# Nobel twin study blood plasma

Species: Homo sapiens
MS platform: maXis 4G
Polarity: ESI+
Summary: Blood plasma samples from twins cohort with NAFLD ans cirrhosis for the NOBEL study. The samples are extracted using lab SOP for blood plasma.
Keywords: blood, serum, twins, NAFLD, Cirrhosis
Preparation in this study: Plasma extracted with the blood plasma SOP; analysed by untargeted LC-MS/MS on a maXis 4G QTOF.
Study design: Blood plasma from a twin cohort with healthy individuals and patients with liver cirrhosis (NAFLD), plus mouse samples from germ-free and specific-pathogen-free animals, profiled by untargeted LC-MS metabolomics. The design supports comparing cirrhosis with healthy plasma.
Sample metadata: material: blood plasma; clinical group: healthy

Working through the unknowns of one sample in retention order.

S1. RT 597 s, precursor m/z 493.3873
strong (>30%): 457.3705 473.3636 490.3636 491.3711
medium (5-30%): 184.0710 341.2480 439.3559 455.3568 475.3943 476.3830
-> The ion is C30H53O5+. A better scan would help confirm this.

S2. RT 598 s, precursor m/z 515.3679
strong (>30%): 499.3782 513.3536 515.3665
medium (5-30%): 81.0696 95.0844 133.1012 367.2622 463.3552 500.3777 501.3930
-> Fragments with one fitting formula: 133.1012 C10H13+, 81.0696 C6H9+.

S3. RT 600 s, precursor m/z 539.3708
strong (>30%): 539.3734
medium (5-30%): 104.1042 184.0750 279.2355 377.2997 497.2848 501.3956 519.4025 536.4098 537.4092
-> Unknown.

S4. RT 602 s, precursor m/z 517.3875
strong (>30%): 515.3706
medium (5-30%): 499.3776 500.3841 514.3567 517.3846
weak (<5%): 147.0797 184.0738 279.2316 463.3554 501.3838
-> Ion formula probably C32H53O5+. A better scan would help confirm this.

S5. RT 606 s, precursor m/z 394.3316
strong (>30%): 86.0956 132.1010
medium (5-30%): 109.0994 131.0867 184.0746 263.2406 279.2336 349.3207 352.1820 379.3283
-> A weak lead: FA 18:2 amide of leucine, C24H43NO3, [M+H]+. (p = 0.58).
Peak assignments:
132.1010: C6H14NO2+
86.0956: C5H12N+

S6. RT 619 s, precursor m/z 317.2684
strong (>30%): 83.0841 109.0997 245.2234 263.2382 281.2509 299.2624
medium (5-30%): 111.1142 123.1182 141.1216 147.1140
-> Ion formula probably C18H37O4+. Much of the strong signal is not assigned to this ion.

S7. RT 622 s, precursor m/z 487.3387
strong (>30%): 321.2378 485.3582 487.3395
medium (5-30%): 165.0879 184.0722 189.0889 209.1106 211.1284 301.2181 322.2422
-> Not annotated.

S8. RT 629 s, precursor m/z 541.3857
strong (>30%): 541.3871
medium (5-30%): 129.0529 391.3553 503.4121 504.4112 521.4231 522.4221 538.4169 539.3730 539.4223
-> Ion formula probably C32H54NaO5+. This ion alone may not settle the call.

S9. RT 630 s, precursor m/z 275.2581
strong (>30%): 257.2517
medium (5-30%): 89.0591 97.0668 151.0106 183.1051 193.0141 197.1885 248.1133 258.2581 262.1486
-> Ion formula probably C16H35O3+. A better scan would help confirm this. Much of the strong signal is not assigned to this ion.

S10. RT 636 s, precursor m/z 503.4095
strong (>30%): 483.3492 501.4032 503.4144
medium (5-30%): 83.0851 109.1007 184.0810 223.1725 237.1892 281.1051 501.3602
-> Fragments with one fitting formula: 109.1007 C8H13+, 83.0851 C6H11+.

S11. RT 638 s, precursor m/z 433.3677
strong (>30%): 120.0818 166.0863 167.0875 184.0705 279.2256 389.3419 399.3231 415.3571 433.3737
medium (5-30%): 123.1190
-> Mass differences fit H2O to 415.3571.

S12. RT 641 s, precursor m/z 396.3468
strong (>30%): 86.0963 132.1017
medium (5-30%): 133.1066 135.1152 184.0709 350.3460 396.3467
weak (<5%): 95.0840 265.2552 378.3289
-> Likely the lipid FA 18:1 amide of leucine (C24H45NO3, [M+H]+). A better scan would help confirm this. (p = 0.77).
Peak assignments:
396.3467: C24H46NO3+ (precursor)
132.1017: C6H14NO2+
86.0963: C5H12N+

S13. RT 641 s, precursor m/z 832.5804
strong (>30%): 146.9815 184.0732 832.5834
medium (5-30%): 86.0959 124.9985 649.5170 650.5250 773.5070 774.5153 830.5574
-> Ion formula probably C46H84NNaO8P+. Class: Glycerophospholipids. (p = 0.61).
Peak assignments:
832.5834: C46H84NNaO8P+ (precursor)
773.5070: C43H75NaO8P+ loss of C3H9N
649.5170: C43H69O4+
146.9815: C2H5NaO4P+
86.0959: C5H12N+

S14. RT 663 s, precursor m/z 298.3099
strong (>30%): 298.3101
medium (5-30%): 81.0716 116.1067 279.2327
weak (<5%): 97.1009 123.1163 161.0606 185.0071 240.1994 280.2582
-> Ion formula probably C19H40NO+.

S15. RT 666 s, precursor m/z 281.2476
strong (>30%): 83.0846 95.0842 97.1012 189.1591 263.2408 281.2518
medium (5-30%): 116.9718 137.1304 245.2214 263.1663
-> The ion is C18H33O2+. Much of the strong signal is not assigned to this ion.

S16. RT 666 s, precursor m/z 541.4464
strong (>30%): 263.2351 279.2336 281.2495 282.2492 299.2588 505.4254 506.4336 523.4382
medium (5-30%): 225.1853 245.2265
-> Ion formula probably C32H61O6+. A better scan would help confirm this.

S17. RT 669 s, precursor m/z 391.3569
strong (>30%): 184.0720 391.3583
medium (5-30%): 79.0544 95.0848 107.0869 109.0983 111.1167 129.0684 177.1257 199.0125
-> Fragments with one fitting formula: 111.1167 C8H15+, 95.0848 C7H11+, 79.0544 C6H7+.

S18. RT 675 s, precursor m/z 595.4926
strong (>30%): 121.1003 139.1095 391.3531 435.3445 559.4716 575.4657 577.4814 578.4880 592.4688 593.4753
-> Ion formula probably C36H67O6+.

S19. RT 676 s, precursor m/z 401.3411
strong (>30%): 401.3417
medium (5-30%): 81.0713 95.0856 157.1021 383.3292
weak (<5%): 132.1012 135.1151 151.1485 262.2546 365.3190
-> Likely formula C27H44O2 ([M+H]+, ion C27H45O2+).

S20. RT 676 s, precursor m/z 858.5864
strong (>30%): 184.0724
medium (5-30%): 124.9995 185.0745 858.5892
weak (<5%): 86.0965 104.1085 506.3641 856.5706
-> Likely formula C46H84NO11P ([M+H]+, ion C46H85NO11P+). Class: Glycerophospholipids. (p = 0.77).
Ranked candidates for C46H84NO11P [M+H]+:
0.05 CCC=CCC(C=CC1C2CC(OO2)C1CC=CCCCC(=O)OC(COCCCCCCCCCCCCCCCCCC)COP(=O)([O-])OCC[N+](C)(C)C)OO
0.04 CCCCCCCCCCCCCCCCCC(=O)OCC(COP(=O)([O-])OCC[N+](C)(C)C)OC(=O)CCCC=CCC1C(O)CC(=O)C1C=CC(O)CCCCC
0.91 other
Peak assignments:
858.5892: C46H85NO11P+ (precursor)
184.0724: C5H15NO4P+
124.9995: C2H6O4P+

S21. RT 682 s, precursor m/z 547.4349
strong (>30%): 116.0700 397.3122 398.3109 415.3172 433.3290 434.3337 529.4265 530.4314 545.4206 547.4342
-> Ion formula probably C34H59O5+.

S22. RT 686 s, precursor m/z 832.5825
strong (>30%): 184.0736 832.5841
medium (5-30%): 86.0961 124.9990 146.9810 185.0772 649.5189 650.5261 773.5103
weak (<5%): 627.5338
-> Ion formula probably C46H84NNaO8P+. Class: Glycerophospholipids. (p = 0.61).
Peak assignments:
832.5841: C46H84NNaO8P+ (precursor)
649.5189: C43H69O4+
627.5338: C41H71O4+
146.9810: C2H5NaO4P+
86.0961: C5H12N+

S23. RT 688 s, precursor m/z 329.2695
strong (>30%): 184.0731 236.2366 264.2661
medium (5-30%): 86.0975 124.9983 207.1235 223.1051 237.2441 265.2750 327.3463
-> No confident match or formula.

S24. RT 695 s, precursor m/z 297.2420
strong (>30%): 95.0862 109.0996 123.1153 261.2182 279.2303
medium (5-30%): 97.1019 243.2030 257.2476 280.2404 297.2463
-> The ion is C18H33O3+.

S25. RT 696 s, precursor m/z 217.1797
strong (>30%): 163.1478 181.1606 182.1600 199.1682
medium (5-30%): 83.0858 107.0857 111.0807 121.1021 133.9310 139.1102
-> The ion is C12H25O3+. A better scan would help confirm this.

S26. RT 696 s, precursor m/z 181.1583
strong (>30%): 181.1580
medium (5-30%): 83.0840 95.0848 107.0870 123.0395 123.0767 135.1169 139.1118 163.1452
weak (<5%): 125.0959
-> Likely formula C12H20O ([M+H]+, ion C12H21O+).

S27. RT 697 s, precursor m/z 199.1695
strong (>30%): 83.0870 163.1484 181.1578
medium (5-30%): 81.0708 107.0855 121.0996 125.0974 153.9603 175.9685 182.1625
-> [M+H]+ of C12H22O2; a weak lead is gamma-Dodecalactone, CCCCCCCCC1CCC(=O)O1 or something close to it.

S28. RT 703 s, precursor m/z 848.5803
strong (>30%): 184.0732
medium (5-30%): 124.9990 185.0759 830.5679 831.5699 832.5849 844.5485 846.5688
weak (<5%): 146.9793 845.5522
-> Likely the lipid PC 40:7;O (C48H82NO9P, [M+H]+). (p = 0.89).
Peak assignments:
830.5679: C48H81NO8P+ loss of H2O
184.0732: C5H15NO4P+
124.9990: C2H6O4P+

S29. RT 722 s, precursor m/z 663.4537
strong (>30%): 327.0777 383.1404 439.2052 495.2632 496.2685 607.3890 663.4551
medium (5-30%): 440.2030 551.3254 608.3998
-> Likely Tris(2,4-di-tert-butylphenyl)phosphate, CC(C)(C)c1ccc(OP(=O)(Oc2ccc(C(C)(C)C)cc2C(C)(C)C)Oc2ccc(C(C)(C)C)cc2C(C)(C)C)c(C(C)(C)C)c1 or a close isomer (C42H63O4P, [M+H]+). Class: Organic phosphoric acids and derivatives. (p = 0.73).
Ranked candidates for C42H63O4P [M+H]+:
0.43 Tris(2,4-di-tert-butylphenyl)phosphate, CC(C)(C)c1ccc(OP(=O)(Oc2ccc(C(C)(C)C)cc2C(C)(C)C)Oc2ccc(C(C)(C)C)cc2C(C)(C)C)c(C(C)(C)C)c1
0.57 other
Peak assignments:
663.4551: C42H64O4P+ (precursor)
607.3890: C38H56O4P+ loss of C4H8
551.3254: C34H48O4P+
495.2632: C30H40O4P+
383.1404: C22H24O4P+
327.0777: C18H16O4P+

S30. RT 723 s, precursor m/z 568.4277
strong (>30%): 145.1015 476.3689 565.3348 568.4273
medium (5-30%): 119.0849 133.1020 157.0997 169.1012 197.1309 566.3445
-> Fragments with one fitting formula: 169.1012 C13H13+, 119.0849 C9H11+.

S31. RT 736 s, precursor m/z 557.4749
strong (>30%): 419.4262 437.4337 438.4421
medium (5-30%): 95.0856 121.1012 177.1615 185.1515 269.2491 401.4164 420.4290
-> Fragments with one fitting formula: 121.1012 C9H13+, 95.0856 C7H11+.

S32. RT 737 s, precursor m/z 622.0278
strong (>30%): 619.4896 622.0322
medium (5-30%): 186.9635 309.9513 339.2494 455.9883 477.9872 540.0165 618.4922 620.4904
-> No confident match or formula.

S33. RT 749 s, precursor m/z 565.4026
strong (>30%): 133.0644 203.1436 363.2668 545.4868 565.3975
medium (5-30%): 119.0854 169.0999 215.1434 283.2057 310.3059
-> Likely Canthaxanthin (Euglenanone), CC(C=CC=C(C)C=CC1=C(C)C(=O)CCC1(C)C)=CC=CC=C(C)C=CC=C(C)C=CC1=C(C)C(=O)CCC1(C)C or a close isomer (C40H52O2, [M+H]+).

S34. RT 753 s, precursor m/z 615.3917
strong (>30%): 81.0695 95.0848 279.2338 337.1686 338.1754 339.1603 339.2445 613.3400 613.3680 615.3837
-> Fragments with one fitting formula: 95.0848 C7H11+, 81.0695 C6H9+.
